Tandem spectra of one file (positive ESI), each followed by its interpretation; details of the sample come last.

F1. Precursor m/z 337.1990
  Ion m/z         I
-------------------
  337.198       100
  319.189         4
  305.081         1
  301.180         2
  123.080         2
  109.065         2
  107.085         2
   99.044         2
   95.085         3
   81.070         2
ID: Losses from the precursor: H2O to 319.189. By mass alone: 123.080 C8H11O+, 109.065 C7H9O+, 107.085 C8H11+, 99.044 C5H7O2+, 95.085 C7H11+, 81.070 C6H9+. Ranked ion formulas (unconfirmed): C17H30NaO5+ (90% of fragment height). Observed at 281 s.

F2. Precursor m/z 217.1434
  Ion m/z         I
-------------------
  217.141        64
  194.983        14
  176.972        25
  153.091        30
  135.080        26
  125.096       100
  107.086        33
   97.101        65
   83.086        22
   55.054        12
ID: [M+H]+ of C11H20O4; best candidate, uncertain: azelaic acid monoethyl ester, CCOC(=O)CCCCCCCC(=O)O. (p = 0.52). Observed at 287 s.
Fragment ions: 55.054: C4H7+ (C7H14O4 lost); 83.086: C6H11+ (C5H10O4 lost); 97.101: C7H13+ (C4H8O4 lost); 107.086: C8H11+ (C3H10O4 lost); 125.096: C8H13O+ (C3H8O3 lost); 135.080: C9H11O+ (C2H10O3 lost); 153.091: C9H13O2+ (C2H8O2 lost); 217.141: C11H21O4+ precursor
Ranked candidates for C11H20O4 [M+H]+: azelaic acid monoethyl ester, CCOC(=O)CCCCCCCC(=O)O, p=52%; Undecanedioic acid, O=C(O)CCCCCCCCCC(=O)O, p=3%; none of these, p=45%

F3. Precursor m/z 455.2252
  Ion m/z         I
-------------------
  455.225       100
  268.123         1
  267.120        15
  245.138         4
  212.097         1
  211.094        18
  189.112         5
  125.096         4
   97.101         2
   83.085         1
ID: Ion formula probably C21H36NaO9+. Observed at 286 s.
Fragment ions: 83.085: C6H11+; 97.101: C7H13+; 125.096: C8H13O+; 189.112: C9H17O4+; 211.094: C9H16NaO4+; 245.138: C12H21O5+; 267.120: C12H20NaO5+ (C9H16O4 lost); 455.225: C21H36NaO9+ precursor

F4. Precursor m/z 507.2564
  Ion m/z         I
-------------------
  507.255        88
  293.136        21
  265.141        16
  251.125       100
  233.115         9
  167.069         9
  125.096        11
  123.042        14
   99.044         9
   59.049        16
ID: Ion C25H40NaO9+, likely [M+Na]+ of C25H40O9; structure open. (p = 0.75). Observed at 283 s.
Fragment ions: 59.049: C3H7O+; 99.044: C5H7O2+; 123.042: C5H8NaO2+; 125.096: C8H13O+; 167.069: C9H11O3+; 233.115: C12H18NaO3+; 251.125: C12H20NaO4+; 265.141: C13H22NaO4+; 293.136: C14H22NaO5+; 507.255: C25H40NaO9+ precursor

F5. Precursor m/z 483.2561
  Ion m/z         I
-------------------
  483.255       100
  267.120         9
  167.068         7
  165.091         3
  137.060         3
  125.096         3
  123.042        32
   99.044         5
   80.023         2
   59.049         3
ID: Ion formula probably C23H40NaO9+. (p = 0.59). Observed at 280 s.
Fragment ions: 59.049: C3H7O+; 99.044: C5H7O2+; 123.042: C5H8NaO2+; 125.096: C8H13O+; 137.060: C8H9O2+; 165.091: C10H13O2+; 167.068: C7H12NaO3+; 267.120: C12H20NaO5+; 483.255: C23H40NaO9+ precursor

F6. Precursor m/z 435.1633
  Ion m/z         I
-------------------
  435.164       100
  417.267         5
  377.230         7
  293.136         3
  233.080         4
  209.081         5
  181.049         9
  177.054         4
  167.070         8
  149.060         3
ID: Unassigned. Observed at 283 s.

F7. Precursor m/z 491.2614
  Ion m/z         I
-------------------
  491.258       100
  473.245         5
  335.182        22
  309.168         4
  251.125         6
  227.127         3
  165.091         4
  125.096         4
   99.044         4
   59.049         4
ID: By mass alone: 125.096 C8H13O+, 99.044 C5H7O2+, 59.049 C3H7O+. Observed at 283 s.

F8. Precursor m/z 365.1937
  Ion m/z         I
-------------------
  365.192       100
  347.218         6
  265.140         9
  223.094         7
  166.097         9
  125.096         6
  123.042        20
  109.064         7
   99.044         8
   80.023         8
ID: Ion formula probably C18H30NaO6+. A better scan would help confirm this. (p = 0.76). Observed at 282 s.
Fragment ions: 99.044: C5H7O2+; 109.064: C7H9O+; 123.042: C5H8NaO2+; 125.096: C8H13O+; 223.094: C10H16NaO4+ (C8H14O2 lost); 265.140: C13H22NaO4+ (C5H8O2 lost); 365.192: C18H30NaO6+ precursor

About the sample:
Source given for the study: built environment
Mass spectrometer: Q Exactive
Study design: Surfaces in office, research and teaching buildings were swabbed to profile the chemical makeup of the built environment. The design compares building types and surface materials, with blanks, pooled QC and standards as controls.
Method: C18 positive ESI Q Exactive Plus
Extract: 50% ethanol
Setting: research building
Surface location: ancient_lab_1055A_doorhandle
Material: metal surface swab
Study: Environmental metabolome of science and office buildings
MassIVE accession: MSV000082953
